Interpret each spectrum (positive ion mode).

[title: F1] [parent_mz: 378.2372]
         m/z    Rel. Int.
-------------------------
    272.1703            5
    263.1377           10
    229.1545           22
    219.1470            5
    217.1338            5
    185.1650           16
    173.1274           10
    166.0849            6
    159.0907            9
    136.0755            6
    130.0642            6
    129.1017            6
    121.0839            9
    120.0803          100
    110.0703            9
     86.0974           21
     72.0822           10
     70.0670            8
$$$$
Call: Tentatively Phe-Leu-Val, CC(C)CC(NC(=O)C(N)Cc1ccccc1)C(=O)NC(C(=O)O)C(C)C or a related isomer (C20H31N3O4, [M+H]+). Elutes at 210 s.
Annotated peaks: 86.0974: C5H12N+ | 110.0703: C5H8N3+ | 130.0642: C9H8N+ | 159.0907: C10H11N2+ | 166.0849: C9H12NO2+ | 173.1274: C8H17N2O2+ | 185.1650: C10H21N2O+ | 217.1338: C13H17N2O+ | 229.1545: C11H21N2O3+ | 263.1377: C14H19N2O3+

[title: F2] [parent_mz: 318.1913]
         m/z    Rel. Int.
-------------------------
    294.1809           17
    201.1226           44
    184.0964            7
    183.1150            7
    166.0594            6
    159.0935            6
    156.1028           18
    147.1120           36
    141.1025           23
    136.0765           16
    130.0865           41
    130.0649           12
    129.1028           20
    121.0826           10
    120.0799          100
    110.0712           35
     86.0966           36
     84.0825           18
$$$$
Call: Best ion formula, uncertain: C15H28NO6+. This spectrum alone may not be enough to confirm it. Elutes at 209 s.
Annotated peaks: 156.1028: C8H14NO2+ | 184.0964: C9H14NO3+

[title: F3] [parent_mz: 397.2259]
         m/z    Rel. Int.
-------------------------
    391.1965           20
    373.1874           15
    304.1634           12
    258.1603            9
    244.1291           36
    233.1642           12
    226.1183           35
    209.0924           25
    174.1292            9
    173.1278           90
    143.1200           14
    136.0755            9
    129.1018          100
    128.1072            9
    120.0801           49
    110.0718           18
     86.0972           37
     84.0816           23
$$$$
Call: Fragments with one fitting formula: 86.0972 C5H12N+, 84.0816 C5H10N+. Commonly read as 86.0972 (leucine or isoleucine immonium), 84.0816 (lysine or pipecolate immonium), though other structures fit. Formula: undetermined. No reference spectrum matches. Elutes at 211 s.

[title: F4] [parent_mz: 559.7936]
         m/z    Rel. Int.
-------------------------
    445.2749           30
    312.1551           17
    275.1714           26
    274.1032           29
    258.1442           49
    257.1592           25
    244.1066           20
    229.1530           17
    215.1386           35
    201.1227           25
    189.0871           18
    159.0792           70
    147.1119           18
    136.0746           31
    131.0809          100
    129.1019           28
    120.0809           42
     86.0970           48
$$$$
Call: Fragments with one fitting formula: 131.0809 C5H11N2O2+, 86.0970 C5H12N+. Commonly read as 86.0970 (leucine or isoleucine immonium), though other structures fit. Formula: undetermined. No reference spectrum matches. Elutes at 208 s.

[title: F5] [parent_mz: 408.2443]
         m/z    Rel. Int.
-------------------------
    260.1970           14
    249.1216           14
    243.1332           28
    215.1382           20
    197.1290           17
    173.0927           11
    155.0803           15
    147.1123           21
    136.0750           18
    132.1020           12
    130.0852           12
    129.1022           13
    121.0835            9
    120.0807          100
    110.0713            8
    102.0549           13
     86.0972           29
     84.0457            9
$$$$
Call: Fragments with one fitting formula: 102.0549 C4H8NO2+, 86.0972 C5H12N+. Commonly read as 86.0972 (leucine or isoleucine immonium), though other structures fit. Formula: undetermined. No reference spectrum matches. Elutes at 208 s.

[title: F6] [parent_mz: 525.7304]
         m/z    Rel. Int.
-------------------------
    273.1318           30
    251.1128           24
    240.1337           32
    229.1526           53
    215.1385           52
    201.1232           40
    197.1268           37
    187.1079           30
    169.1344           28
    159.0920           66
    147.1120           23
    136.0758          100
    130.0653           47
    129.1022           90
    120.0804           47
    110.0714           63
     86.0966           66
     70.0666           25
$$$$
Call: Fragments with one fitting formula: 169.1344 C9H17N2O+, 130.0653 C9H8N+, 86.0966 C5H12N+. Commonly read as 130.0653 (indole methylene), 86.0966 (leucine or isoleucine immonium), though other structures fit. Formula: undetermined. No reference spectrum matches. Elutes at 210 s.

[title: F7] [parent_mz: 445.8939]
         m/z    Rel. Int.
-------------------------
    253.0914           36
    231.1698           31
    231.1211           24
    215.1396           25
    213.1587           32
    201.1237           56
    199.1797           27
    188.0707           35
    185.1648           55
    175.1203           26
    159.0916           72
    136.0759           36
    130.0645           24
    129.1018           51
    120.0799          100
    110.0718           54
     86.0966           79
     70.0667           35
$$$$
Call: Fragments with one fitting formula: 130.0645 C9H8N+, 86.0966 C5H12N+. Commonly read as 130.0645 (indole methylene), 86.0966 (leucine or isoleucine immonium), though other structures fit. Formula: undetermined. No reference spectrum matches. Elutes at 211 s.

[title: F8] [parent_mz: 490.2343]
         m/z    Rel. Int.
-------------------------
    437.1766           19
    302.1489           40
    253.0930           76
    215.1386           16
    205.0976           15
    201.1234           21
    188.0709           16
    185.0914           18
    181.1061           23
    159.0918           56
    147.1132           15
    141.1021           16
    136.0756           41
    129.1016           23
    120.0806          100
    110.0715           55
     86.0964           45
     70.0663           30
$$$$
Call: Fragments with one fitting formula: 86.0964 C5H12N+. Commonly read as 86.0964 (leucine or isoleucine immonium), though other structures fit. Formula: undetermined. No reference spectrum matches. Elutes at 208 s.

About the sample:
Sample origin: Mus musculus
MS platform: impact
Sample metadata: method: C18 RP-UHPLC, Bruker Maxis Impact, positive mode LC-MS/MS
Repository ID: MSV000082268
